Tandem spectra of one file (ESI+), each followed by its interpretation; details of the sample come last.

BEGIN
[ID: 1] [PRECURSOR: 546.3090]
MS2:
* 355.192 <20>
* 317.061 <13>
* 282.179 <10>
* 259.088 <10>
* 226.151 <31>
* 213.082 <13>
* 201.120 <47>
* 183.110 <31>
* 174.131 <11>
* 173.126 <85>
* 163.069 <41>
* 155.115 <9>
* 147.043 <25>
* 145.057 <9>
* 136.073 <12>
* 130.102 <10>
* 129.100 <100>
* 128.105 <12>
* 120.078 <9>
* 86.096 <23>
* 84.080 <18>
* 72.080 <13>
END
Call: Small ions: 86.096 C5H12N+, 84.080 C5H10N+, 72.080 C4H10N+. No formula scored well. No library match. Retention time: 3.0 min.

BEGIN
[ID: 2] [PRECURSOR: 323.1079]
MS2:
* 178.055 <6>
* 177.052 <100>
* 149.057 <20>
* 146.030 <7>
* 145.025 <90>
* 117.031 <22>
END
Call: Precursor loses C6H10O4 to 177.052. No formula scored well. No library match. Retention time: 3.0 min.

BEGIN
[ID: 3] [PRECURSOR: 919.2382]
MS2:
* 919.239 <8> (C42H47O23+ precursor)
* 758.191 <6>
* 757.188 <13> (C36H37O18+)
* 465.096 <16>
* 304.049 <16>
* 303.045 <100> (C15H11O7+)
END
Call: Tentatively Delphinidin-3-coumaroyl rutinoside-5-glucoside, CC1OC(OCC2OC(Oc3cc4c(OC5OC(CO)C(O)C(O)C5O)cc(O)cc4[o+]c3-c3cc(O)c(O)c(O)c3)C(O)C(O)C2O)C(O)C(O)C1OC(=O)C=Cc1ccc(O)cc1 or a related isomer (C42H47O23, [M]+). Likely class: Flavonoids. Retention time: 3.1 min.
Ranked candidates for C42H47O23 [M]+: Delphinidin-3-coumaroyl rutinoside-5-glucoside, CC1OC(OCC2OC(Oc3cc4c(OC5OC(CO)C(O)C(O)C5O)cc(O)cc4[o+]c3-c3cc(O)c(O)c(O)c3)C(O)C(O)C2O)C(O)C(O)C1OC(=O)C=Cc1ccc(O)cc1 54% | CC1OC(OCC2OC(Oc3cc4c(OC5OC(CO)C(O)C(O)C5O)cc(O)cc4[o+]c3-c3cc(O)c(O)c(O)c3)C(O)C(O)C2O)C(O)C(OC(=O)C=Cc2ccc(O)cc2)C1O 4% | something else 42%

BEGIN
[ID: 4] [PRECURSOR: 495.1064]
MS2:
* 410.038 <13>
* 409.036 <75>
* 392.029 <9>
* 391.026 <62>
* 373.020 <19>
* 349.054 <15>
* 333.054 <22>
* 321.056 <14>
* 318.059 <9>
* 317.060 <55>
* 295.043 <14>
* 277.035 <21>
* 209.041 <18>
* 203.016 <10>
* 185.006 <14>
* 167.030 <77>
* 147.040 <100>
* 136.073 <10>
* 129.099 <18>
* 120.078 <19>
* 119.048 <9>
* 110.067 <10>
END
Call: Ion formula probably C22H23O13+. A better scan would help confirm this. Some main peaks are unassigned, so the spectrum may be mixed. Retention time: 3.3 min.

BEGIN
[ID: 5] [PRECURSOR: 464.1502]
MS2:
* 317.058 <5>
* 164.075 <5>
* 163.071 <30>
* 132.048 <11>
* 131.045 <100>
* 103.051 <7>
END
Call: Ion formula probably C22H27N2O7S+. What was isolated is the M+1 isotope of that ion. Retention time: 3.3 min.

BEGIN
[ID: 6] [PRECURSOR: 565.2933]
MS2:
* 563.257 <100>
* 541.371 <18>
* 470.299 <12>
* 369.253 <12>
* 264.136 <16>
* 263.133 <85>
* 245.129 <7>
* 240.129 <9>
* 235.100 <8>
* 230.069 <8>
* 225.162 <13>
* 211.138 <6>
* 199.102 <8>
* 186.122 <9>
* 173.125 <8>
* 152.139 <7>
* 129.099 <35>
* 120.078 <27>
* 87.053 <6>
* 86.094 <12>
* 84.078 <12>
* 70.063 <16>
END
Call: Small ions: 87.053 C3H7N2O+, 70.063 C4H8N+. No formula scored well. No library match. Retention time: 3.8 min.

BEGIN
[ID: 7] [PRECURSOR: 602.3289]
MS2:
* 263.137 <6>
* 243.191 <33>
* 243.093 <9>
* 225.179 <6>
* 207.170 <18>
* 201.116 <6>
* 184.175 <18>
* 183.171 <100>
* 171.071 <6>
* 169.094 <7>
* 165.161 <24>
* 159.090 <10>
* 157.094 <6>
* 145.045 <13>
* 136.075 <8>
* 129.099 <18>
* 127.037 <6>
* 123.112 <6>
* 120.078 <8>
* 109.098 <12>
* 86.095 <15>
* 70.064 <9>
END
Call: Small ions: 86.095 C5H12N+, 70.064 C4H8N+. No formula scored well. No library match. Retention time: 3.8 min.

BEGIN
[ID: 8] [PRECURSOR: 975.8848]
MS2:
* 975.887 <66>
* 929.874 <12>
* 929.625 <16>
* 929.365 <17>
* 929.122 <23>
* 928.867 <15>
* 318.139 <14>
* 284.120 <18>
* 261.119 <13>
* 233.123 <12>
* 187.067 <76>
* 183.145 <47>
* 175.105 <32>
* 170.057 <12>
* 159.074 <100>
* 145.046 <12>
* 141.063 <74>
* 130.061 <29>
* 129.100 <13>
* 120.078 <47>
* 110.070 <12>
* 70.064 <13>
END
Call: Precursor loses CH2O2 to 929.874. Small ions: 70.064 C4H8N+. No formula scored well. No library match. Retention time: 3.8 min.

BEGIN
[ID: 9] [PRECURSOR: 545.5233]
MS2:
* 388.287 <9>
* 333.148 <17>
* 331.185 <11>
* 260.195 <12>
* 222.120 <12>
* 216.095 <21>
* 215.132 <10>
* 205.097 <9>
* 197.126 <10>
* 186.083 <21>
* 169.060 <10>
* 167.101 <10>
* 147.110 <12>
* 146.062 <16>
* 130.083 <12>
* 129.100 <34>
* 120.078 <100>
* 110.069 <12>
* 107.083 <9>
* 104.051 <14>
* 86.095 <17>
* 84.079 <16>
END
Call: Small ions: 86.095 C5H12N+, 84.079 C5H10N+. No formula scored well. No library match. Retention time: 4.0 min.

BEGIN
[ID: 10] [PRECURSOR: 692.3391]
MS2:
* 365.099 <46> (C21H17O6+)
* 363.084 <13> (C21H15O6+)
* 316.197 <17>
* 315.191 <77> (C20H27O3+)
* 298.183 <23>
* 297.181 <90> (C20H25O2+)
* 287.197 <45> (C19H27O2+)
* 279.171 <25> (C20H23O+)
* 269.186 <30> (C19H25O+)
* 241.154 <12>
* 234.154 <14>
* 233.149 <100>
* 215.140 <15> (C15H19O+)
* 205.120 <22> (C13H17O2+)
* 201.124 <15>
* 187.109 <29> (C13H15O+)
* 173.130 <14> (C13H17+)
* 161.094 <29> (C11H13O+)
* 159.114 <21>
* 147.111 <11>
* 147.078 <9>
* 133.099 <10> (C10H13+)
END
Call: C32H54NO15+; most likely C32H50O15 as [M+NH4]+. No structure assigned. Likely class: Prenol lipids. Retention time: 4.2 min.

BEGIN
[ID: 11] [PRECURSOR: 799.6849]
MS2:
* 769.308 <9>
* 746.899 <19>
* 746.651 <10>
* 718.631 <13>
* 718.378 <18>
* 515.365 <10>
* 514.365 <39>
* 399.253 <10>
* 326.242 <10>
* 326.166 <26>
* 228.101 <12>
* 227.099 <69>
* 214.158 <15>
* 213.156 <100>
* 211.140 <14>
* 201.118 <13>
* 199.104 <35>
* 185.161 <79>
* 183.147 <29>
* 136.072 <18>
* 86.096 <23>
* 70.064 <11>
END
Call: Small ions: 86.096 C5H12N+, 70.064 C4H8N+. No formula scored well. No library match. Retention time: 4.3 min.

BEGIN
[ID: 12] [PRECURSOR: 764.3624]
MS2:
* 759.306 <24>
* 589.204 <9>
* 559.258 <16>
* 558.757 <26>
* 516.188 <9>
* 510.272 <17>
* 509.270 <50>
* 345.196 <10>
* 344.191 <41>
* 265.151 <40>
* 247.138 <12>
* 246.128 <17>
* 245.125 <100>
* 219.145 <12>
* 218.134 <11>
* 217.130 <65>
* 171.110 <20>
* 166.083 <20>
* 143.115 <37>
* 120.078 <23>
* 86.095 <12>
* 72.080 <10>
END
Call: Small ions: 86.095 C5H12N+, 72.080 C4H10N+. No formula scored well. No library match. Retention time: 4.4 min.

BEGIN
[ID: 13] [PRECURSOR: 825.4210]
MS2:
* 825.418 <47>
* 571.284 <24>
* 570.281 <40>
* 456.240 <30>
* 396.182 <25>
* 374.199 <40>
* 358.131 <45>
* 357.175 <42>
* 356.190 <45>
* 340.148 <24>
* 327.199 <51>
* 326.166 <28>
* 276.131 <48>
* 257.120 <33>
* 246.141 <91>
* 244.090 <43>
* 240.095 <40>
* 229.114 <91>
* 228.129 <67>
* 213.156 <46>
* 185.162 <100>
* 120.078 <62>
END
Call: No formula scored well. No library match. Retention time: 4.7 min.

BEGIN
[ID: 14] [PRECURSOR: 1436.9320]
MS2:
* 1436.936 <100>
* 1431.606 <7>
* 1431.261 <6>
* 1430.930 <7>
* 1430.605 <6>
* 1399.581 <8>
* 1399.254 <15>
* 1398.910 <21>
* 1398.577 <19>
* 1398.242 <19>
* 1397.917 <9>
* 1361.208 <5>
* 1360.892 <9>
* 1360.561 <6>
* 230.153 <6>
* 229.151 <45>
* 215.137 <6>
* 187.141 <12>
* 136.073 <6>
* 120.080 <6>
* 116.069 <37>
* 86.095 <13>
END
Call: Small ions: 116.069 C5H10NO2+, 86.095 C5H12N+. No formula scored well. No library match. Retention time: 4.8 min.

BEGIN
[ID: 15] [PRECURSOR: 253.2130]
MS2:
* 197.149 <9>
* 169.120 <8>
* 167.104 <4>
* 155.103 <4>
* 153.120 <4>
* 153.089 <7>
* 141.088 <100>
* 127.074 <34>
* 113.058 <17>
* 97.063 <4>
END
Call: Ion formula C16H29O2+; adduct and structure open. Some main peaks are unassigned, so the spectrum may be mixed. Retention time: 5.7 min.

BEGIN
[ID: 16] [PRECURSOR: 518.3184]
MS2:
* 518.320 <22> (C26H49NO7P+ precursor)
* 500.308 <5> (C26H47NO6P+ loss of H2O)
* 185.075 <7>
* 184.072 <100> (C5H15NO4P+)
* 124.998 <11> (C2H6O4P+)
* 104.105 <22> (C5H14NO+)
* 86.095 <6> (C5H12N+)
END
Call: C26H49NO7P+; most likely C26H48NO7P as [M+H]+. No structure assigned. Retention time: 6.0 min.

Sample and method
Source: Solanum tuberosum
Mass spectrometer: maXis
Preparation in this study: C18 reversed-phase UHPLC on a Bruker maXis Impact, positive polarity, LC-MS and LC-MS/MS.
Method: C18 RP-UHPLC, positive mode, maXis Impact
Data set: Food potato 2018
